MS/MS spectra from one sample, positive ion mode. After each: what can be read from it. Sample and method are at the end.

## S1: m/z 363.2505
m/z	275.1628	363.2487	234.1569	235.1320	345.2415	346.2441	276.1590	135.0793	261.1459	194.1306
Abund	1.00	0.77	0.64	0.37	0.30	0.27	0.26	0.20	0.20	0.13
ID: Likely formula C20H36O4 ([M+Na]+, ion C20H36NaO4+). A better scan would help confirm this. (p = 0.87). RT = 469 s.
Peaks: 235.1320 C12H20NaO3+; 261.1459 C14H22NaO3+; 275.1628 C15H24NaO3+ (C5H12O lost); 345.2415 C20H34NaO3+ (H2O lost); 363.2487 precursor

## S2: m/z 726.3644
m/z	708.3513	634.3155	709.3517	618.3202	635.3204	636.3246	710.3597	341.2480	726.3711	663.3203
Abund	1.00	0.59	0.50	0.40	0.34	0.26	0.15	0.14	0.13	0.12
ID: Tentative composition C43H52NO9+. (p = 0.57). RT = 563 s.
Peaks: 341.2480 C23H33O2+; 618.3202 C40H44NO5+; 634.3155 C40H44NO6+ (C3H8O3 lost); 635.3204 C37H47O9+ (C6H5N lost); 636.3246 C40H46NO6+ (C3H6O3 lost); 708.3513 C43H50NO8+ (H2O lost); 726.3711 precursor

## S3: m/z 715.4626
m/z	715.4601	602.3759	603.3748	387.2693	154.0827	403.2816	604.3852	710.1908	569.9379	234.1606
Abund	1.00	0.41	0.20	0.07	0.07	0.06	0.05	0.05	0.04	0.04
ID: Likely formula C37H64N4O8 ([M+Na]+, ion C37H64N4NaO8+). A better scan would help confirm this. (p = 0.78). RT = 436 s.
Peaks: 234.1606 C13H20N3O+; 715.4601 precursor
Chance of each structure for C37H64N4O8 [M+Na]+: CCCCCCC1OC(=O)C(C(C)C)N(C)C(=O)C2CCCN2C(=O)C(C(C)C)OC(=O)C(C(C)C)N(C)C(=O)C(C(C)C)NC(=O)C1C (in silico), p=0.04; Veraguamide I, (rel)-, CCCCCC1OC(=O)C(C(C)C)N(C)C(=O)C2CCCN2C(=O)C(C(C)CC)OC(=O)C(C(C)C)N(C)C(=O)C(C(C)C)N=C(O)C1C, p=0.04; CCCCCC1OC(=O)C(C(C)C)N(C)C(=O)C2CCCN2C(=O)C(C(C)C)OC(=O)C(C(C)CC)N(C)C(=O)C(C(C)C)NC(=O)C1C (in silico), p=0.03; none of these, p=0.89

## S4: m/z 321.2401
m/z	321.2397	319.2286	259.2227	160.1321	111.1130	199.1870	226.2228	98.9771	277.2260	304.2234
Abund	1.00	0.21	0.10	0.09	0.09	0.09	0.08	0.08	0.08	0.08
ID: Tentative composition C20H33O3+. A better scan would help confirm this. RT = 491 s

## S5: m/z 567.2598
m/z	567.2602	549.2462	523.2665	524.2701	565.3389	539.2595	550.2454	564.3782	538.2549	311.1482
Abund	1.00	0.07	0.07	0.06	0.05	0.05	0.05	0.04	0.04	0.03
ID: Likely formula C33H34N4O5 ([M+H]+, ion C33H35N4O5+). Class: Tetrapyrroles and derivatives. A better scan would help confirm this. (p = 0.80). RT = 472 s.
Peaks: 311.1482 C17H19N4O2+; 523.2665 C32H35N4O3+ (CO2 lost); 539.2595 C32H35N4O4+ (CO lost); 549.2462 C33H33N4O4+ (H2O lost); 567.2602 precursor

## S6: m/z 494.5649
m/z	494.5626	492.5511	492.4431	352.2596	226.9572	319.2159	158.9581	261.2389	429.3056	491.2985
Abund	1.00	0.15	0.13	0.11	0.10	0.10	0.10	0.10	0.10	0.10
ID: Tentative composition C34H72N+. RT = 592 s

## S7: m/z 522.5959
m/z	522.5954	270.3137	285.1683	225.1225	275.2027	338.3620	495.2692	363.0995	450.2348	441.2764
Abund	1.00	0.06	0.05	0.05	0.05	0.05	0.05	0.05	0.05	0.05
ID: Tentative composition C36H76N+. RT = 525 s

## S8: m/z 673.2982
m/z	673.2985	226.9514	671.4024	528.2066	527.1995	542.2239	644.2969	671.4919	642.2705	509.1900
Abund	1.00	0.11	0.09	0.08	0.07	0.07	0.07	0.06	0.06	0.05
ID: Tentative composition C38H42N4NaO6+. A better scan would help confirm this. RT = 608 s

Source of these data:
Source: Cyanobacteria
Instrument: maXis
Preparation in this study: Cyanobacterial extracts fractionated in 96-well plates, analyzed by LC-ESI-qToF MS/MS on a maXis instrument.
Method: LC-ESI-qToF MS/MS, maXis
Data set: Cyanobacteria
Accession: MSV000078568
